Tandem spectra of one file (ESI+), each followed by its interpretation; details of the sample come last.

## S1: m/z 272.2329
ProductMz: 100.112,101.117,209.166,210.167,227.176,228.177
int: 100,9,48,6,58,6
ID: Losses from the precursor: C2H7N to 227.176. Low-mass fragments fit 100.112 C6H14N+. Retention time: 116 s.

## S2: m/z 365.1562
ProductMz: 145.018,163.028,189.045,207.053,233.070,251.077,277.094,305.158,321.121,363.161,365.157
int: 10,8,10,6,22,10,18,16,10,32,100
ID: Ion formula probably C14H30KO8+. This ion alone may not settle the call. Retention time: 168 s.

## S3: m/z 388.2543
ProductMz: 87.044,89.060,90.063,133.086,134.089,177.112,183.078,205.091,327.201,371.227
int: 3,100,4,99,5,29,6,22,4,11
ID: Likely Octaethylene glycol, OCCOCCOCCOCCOCCOCCOCCOCCO (C16H34O9, [M+NH4]+). (p = 0.87). Retention time: 179 s.
Assigned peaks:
89.060: C4H9O2+
133.086: C6H13O3+
177.112: C8H17O4+
371.227: C16H35O9+ loss of NH3
Ranked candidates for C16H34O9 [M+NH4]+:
Octaethylene glycol, OCCOCCOCCOCCOCCOCCOCCOCCO 87%
not listed 13%

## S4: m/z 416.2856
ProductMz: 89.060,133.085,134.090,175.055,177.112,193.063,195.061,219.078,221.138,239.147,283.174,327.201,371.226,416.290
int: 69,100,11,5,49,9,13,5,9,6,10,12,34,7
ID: Likely formula C18H38O9 ([M+NH4]+, ion C18H42NO9+). (p = 0.83). Retention time: 179 s.
Assigned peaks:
89.060: C4H9O2+
133.085: C6H13O3+
177.112: C8H17O4+
221.138: C10H21O5+ loss of C8H21NO4
283.174: C12H27O7+ loss of C6H15NO2
327.201: C14H31O8+ loss of C4H11NO
371.226: C16H35O9+ loss of C2H7N
416.290: C18H42NO9+ precursor
Ranked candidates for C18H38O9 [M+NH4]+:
3,6,9,12,15,18,21,24-octaoxahexacosan-1-ol, CCOCCOCCOCCOCCOCCOCCOCCOCCO 41%
not listed 59%

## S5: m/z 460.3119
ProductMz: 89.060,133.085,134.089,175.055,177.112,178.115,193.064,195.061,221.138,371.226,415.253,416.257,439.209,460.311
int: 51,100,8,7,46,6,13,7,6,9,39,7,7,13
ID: Tentatively PEG-10EO, CCOCCOCCOCCOCCOCCOCCOCCOCCOCCO (C20H42O10, [M+NH4]+). (p = 0.53). Retention time: 187 s.
Assigned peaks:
89.060: C4H9O2+
133.085: C6H13O3+
177.112: C8H17O4+
221.138: C10H21O5+
371.226: C16H35O9+ loss of C4H11NO
415.253: C18H39O10+ loss of C2H7N
460.311: C20H46NO10+ precursor
Ranked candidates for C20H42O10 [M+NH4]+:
PEG-10EO, CCOCCOCCOCCOCCOCCOCCOCCOCCOCCO 53%
not listed 47%

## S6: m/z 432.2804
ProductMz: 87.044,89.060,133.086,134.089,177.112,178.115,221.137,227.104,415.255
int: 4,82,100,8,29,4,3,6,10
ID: Likely Nonaethylene glycol, OCCOCCOCCOCCOCCOCCOCCOCCOCCO (C18H38O10, [M+NH4]+). Likely class: Organooxygen compounds. (p = 0.88). Retention time: 188 s.
Assigned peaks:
87.044: C4H7O2+
89.060: C4H9O2+
133.086: C6H13O3+
177.112: C8H17O4+
415.255: C18H39O10+ loss of NH3
Ranked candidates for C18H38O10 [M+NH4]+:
Nonaethylene glycol, OCCOCCOCCOCCOCCOCCOCCOCCOCCO 88%
not listed 12%

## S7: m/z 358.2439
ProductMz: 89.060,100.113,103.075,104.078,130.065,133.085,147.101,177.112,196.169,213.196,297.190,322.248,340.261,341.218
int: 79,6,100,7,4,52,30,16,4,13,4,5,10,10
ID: Tentatively COCCOCCOCCOCCOCCOCCOCCO (C15H32O8, [M+NH4]+). (p = 0.62). Retention time: 189 s.
Assigned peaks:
89.060: C4H9O2+
103.075: C5H11O2+
133.085: C6H13O3+
147.101: C7H15O3+
177.112: C8H17O4+ loss of C7H19NO4
297.190: C13H29O7+ loss of C2H7NO
341.218: C15H33O8+ loss of NH3
Ranked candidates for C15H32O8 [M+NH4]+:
COCCOCCOCCOCCOCCOCCOCCO 62%
not listed 38%

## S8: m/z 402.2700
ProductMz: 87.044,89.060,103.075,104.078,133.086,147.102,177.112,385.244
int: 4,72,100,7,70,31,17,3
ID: Likely COCCOCCOCCOCCOCCOCCOCCOCCO (C17H36O9, [M+NH4]+). Likely class: Organooxygen compounds. (p = 0.77). Retention time: 198 s.
Assigned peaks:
87.044: C4H7O2+
89.060: C4H9O2+
103.075: C5H11O2+
133.086: C6H13O3+
147.102: C7H15O3+
177.112: C8H17O4+
Ranked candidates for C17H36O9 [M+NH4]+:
COCCOCCOCCOCCOCCOCCOCCOCCO 77%
not listed 23%

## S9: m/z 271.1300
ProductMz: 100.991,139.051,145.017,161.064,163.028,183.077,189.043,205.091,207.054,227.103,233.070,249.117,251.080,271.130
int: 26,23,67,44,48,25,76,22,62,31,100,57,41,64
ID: Probably not a sample metabolite as such: calcium adduct ion, CaC9H24N2O3Na+. (p = 0.55). Retention time: 200 s.

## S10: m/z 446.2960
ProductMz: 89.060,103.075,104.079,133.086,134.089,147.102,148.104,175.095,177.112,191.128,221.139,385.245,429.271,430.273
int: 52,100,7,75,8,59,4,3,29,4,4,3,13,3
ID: Likely nonaethylene glycol monomethyl ether, COCCOCCOCCOCCOCCOCCOCCOCCOCCO (C19H40O10, [M+NH4]+). (p = 0.73). Retention time: 204 s.
Assigned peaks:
89.060: C4H9O2+
103.075: C5H11O2+
133.086: C6H13O3+
147.102: C7H15O3+
177.112: C8H17O4+
Ranked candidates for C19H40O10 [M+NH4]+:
nonaethylene glycol monomethyl ether, COCCOCCOCCOCCOCCOCCOCCOCCOCCO 73%
not listed 27%

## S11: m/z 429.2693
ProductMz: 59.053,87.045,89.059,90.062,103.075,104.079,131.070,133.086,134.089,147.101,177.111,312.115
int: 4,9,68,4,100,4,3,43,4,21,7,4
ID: Likely nonaethylene glycol monomethyl ether, COCCOCCOCCOCCOCCOCCOCCOCCOCCO (C19H40O10, [M+H]+). Likely class: Organooxygen compounds. (p = 0.76). Retention time: 205 s.
Assigned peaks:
87.045: C4H7O2+
89.059: C4H9O2+
103.075: C5H11O2+
133.086: C6H13O3+
147.101: C7H15O3+
177.111: C8H17O4+
Ranked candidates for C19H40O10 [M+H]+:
nonaethylene glycol monomethyl ether, COCCOCCOCCOCCOCCOCCOCCOCCOCCO 76%
not listed 24%

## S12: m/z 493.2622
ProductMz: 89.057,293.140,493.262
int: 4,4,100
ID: Ion formula C21H42NaO11+; adduct and structure open. This ion alone may not settle the call. Retention time: 205 s.

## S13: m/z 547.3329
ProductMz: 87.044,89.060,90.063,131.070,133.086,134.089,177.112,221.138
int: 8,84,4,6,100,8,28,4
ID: Likely dodecaethylene glycol, OCCOCCOCCOCCOCCOCCOCCOCCOCCOCCOCCOCCO (C24H50O13, [M+H]+). (p = 0.83). Retention time: 206 s.
Assigned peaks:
87.044: C4H7O2+
89.060: C4H9O2+
131.070: C6H11O3+
133.086: C6H13O3+
177.112: C8H17O4+
Ranked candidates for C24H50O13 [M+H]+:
dodecaethylene glycol, OCCOCCOCCOCCOCCOCCOCCOCCOCCOCCOCCOCCO 83%
not listed 17%

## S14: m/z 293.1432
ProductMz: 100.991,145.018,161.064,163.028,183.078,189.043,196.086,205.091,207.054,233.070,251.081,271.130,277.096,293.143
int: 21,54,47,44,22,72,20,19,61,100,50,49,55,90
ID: Probably not a sample metabolite as such: calcium adduct ion, CaC15H25O3+. (p = 0.55). Retention time: 206 s.

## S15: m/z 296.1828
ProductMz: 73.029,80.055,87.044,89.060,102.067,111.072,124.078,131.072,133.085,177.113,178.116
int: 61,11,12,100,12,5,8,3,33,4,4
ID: Low-mass fragments fit 89.060 C4H9O2+, 87.044 C4H7O2+, 73.029 C3H5O2+. Retention time: 211 s.

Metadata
Source given for the study: Marine Sediment
MS platform: impact
Sample: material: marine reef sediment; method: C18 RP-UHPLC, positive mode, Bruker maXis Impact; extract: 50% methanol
Dataset: SEED Sediment Samples Dec 2018
Tags: Marine Sediment, Reef, Soil
